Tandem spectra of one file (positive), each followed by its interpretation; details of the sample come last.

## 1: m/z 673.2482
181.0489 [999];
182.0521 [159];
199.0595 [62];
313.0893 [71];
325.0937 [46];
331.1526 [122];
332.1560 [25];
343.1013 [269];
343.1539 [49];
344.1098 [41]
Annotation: Tentative composition C34H41O14+. Likely class: Tannins. Confidence 0.88. RT 202 s.

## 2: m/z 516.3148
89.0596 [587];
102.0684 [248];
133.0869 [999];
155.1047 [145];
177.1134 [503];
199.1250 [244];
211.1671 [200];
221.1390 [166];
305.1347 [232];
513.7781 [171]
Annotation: Tentative composition C26H46NO9+. A better scan would help confirm this. RT 200 s.

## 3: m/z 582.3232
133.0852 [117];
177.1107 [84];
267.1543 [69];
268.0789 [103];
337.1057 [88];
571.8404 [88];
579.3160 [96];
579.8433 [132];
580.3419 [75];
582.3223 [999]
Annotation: Tentative composition C28H49NNaO10+. This ion alone may not settle the call. RT 205 s.

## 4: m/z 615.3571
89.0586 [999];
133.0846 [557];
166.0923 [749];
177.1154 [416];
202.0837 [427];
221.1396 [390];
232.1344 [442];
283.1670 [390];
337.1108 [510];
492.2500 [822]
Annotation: Tentative composition C28H55O14+. This spectrum alone may not be enough to confirm it. RT 209 s.

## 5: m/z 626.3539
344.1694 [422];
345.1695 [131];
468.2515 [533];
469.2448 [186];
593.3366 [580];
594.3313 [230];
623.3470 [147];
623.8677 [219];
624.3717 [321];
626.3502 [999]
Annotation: Tentative composition C30H53NNaO11+. This ion alone may not settle the call. RT 209 s.

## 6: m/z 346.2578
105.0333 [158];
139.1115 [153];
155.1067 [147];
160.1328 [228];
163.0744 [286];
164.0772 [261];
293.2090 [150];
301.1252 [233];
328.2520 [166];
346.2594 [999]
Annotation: Tentative composition C18H36NO5+. A better scan would help confirm this. RT 204 s.

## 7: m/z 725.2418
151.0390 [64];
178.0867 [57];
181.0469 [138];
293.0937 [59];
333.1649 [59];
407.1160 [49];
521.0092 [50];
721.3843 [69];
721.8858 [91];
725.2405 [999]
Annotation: Tentative composition C35H42NaO15+. RT 201 s.

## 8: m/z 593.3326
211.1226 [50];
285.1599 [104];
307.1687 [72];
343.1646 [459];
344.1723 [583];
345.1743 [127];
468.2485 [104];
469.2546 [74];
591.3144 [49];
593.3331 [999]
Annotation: C33H45N4O6+; most likely C33H44N4O6 as [M+H]+. No structure assigned. Likely class: Tetrapyrroles and derivatives. Confidence 0.83. RT 208 s.
Ranked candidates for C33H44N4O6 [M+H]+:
- CCC1=C(C)C(=O)NC1CC1=NC(=Cc2[nH]c(CC3NC(=O)C(CC)C3C)c(C)c2CCC(=O)O)C(CCC(=O)O)=C1C (in silico) (12%)
- CCC=C(C)C(Cc1[nH]c(C=C2N=C(CC3NC(=O)C(C)=C3CC)C(C)=C2CCC(=O)O)c(CCC(=O)O)c1C)NC=O (4%)
- other (84%)

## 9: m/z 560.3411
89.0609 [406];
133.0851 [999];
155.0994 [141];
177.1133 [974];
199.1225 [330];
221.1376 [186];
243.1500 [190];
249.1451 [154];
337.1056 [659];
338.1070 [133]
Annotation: Tentative composition C28H50NO10+. A better scan would help confirm this. RT 204 s.

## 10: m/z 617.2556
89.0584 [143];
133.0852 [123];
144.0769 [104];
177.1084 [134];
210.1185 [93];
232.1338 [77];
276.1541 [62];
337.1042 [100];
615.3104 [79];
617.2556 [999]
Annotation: Tentative composition C30H42NaO12+. A better scan would help confirm this. RT 208 s.

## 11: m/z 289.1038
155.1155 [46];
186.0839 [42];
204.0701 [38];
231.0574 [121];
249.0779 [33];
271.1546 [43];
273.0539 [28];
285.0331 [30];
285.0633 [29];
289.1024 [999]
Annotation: Tentative composition C14H18NaO5+. A better scan would help confirm this. RT 206 s.

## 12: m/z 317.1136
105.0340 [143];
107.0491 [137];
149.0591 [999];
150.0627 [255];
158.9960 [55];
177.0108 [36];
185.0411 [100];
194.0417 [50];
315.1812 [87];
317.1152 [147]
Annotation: C15H22ClO5+; most likely C15H21ClO5 as [M+H]+. No structure assigned. A better scan would help confirm this. Confidence 0.78. RT 207 s.
Ranked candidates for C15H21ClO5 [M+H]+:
- 2-[2-[2-(2-chloroethoxy)ethoxy]ethoxy]ethyl benzoate, O=C(OCCOCCOCCOCCCl)c1ccccc1 (in silico) (10%)
- other (90%)

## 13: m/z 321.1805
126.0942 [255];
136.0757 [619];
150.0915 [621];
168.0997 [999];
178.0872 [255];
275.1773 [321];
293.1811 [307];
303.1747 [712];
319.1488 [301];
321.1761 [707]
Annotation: Small ions: 150.0915 C9H12NO+, 136.0757 C8H10NO+. RT 201 s.

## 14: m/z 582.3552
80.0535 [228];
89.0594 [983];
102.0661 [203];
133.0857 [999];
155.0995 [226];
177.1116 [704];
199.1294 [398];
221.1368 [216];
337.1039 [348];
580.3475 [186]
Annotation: Small ions: 133.0857 C6H13O3+, 102.0661 C3H8N3O+, 89.0594 C4H9O2+. RT 206 s.

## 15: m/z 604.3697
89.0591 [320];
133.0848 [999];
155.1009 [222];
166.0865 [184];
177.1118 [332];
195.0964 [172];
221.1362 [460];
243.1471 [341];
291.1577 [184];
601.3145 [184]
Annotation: Tentative composition C30H54NO11+. RT 209 s.

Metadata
Source: Homo sapiens
Mass spectrometer: maXis
Sample metadata: material: feces
Data set: Danone fermentation study
Accession: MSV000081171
